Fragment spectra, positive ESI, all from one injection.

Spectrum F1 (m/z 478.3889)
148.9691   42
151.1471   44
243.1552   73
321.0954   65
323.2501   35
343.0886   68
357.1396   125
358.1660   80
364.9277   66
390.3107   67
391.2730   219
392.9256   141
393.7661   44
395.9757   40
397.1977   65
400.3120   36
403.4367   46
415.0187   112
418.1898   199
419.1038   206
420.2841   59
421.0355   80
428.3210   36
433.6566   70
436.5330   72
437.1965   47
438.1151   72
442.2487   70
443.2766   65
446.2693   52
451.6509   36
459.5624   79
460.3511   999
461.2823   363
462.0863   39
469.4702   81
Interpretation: Tentative composition C29H52NO4+. Eluted at 15.6 min.

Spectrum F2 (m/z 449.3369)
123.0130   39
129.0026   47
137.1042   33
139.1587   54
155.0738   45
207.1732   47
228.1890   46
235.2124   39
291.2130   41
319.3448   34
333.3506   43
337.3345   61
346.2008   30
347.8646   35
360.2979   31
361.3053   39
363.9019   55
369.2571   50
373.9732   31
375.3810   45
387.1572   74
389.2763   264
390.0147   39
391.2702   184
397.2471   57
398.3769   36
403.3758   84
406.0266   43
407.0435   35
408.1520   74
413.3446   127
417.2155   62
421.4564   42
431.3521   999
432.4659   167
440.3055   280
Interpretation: Tentative composition C26H45N2O4+. Much of the strong signal is not assigned to this ion. Eluted at 16.8 min.

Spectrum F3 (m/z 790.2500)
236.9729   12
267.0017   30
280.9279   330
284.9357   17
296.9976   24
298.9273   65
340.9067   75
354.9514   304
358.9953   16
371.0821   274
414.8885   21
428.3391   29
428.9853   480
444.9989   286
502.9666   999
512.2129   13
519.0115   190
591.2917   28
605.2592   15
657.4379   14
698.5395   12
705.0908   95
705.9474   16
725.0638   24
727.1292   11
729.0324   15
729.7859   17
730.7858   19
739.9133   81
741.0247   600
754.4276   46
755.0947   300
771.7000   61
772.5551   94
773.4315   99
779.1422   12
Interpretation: Reads as siloxane background ion. A better scan would help confirm this. Eluted at 17.1 min.

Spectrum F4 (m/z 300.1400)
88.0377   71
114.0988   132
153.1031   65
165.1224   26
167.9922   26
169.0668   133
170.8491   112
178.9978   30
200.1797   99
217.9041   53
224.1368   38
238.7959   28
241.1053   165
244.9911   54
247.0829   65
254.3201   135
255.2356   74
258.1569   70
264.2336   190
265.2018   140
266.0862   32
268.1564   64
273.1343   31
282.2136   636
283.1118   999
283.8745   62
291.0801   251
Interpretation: Tentative composition C10H18N7O4+. Much of the strong signal is not assigned to this ion. Eluted at 17.7 min.

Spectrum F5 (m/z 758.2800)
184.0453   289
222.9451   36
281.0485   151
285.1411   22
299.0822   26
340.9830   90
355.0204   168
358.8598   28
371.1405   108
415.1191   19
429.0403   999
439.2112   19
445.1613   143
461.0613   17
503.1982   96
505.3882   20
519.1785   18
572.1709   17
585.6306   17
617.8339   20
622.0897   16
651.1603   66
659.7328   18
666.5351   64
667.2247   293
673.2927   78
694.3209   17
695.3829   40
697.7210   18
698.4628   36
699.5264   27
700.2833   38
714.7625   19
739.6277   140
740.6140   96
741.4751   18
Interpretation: Reads as siloxane background ion. A better scan would help confirm this. Eluted at 18.5 min.

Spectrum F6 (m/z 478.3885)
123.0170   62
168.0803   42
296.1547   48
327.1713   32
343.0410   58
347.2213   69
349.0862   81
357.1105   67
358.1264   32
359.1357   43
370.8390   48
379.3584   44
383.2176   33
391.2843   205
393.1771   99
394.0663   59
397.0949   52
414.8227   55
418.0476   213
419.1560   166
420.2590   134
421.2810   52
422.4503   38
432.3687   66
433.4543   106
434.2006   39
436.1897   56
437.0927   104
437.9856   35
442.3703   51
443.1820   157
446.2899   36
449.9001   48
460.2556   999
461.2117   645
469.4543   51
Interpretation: Tentative composition C29H52NO4+. Much of the strong signal is not assigned to this ion. Eluted at 19.5 min.

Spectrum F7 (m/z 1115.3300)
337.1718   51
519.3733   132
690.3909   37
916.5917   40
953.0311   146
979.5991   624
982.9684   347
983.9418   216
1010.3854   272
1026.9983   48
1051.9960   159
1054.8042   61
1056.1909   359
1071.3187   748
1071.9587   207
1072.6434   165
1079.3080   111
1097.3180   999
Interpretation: Neutral losses: H2O to 1097.3180, 2 H2O to 1079.3080. Eluted at 20.3 min.

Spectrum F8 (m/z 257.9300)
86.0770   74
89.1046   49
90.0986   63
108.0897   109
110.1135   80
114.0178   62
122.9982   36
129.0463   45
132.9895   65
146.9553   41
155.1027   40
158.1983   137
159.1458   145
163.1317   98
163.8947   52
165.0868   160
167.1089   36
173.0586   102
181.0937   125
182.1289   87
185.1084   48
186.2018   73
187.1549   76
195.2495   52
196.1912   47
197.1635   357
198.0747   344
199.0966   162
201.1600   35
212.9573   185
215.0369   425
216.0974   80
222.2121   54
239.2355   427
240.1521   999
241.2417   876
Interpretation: No confident match or formula. Eluted at 20.9 min.

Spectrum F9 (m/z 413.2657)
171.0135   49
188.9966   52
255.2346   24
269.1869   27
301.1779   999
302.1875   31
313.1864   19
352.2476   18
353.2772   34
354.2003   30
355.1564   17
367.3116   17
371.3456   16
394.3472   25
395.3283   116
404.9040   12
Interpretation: Tentative composition C24H38NaO4+. Eluted at 21.8 min.

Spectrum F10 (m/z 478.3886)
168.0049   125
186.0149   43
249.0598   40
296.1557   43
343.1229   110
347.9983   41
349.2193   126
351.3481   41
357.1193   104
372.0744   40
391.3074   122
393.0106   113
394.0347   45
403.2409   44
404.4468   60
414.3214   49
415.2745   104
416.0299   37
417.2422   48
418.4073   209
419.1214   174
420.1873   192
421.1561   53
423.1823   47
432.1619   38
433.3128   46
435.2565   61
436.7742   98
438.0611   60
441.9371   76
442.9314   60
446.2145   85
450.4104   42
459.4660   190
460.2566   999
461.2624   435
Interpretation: Tentative composition C29H52NO4+. Much of the strong signal is not assigned to this ion. Eluted at 22.0 min.

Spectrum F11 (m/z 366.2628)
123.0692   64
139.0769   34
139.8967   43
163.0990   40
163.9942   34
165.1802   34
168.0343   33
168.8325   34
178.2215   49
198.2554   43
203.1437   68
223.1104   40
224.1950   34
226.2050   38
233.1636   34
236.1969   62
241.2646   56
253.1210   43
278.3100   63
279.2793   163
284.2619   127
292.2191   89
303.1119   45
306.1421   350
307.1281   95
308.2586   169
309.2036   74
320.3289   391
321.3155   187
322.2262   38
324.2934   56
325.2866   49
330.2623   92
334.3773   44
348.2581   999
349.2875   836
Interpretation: Tentative composition C21H36NO4+. Much of the strong signal is not assigned to this ion. Eluted at 27.7 min.

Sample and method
Mass spectrometer: LTQ Velos ETD
Study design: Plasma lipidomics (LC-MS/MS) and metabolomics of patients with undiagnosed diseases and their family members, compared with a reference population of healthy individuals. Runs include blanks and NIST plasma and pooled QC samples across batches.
Run type: blank
Method: LC-MS/MS lipidomics, positive mode
Dataset: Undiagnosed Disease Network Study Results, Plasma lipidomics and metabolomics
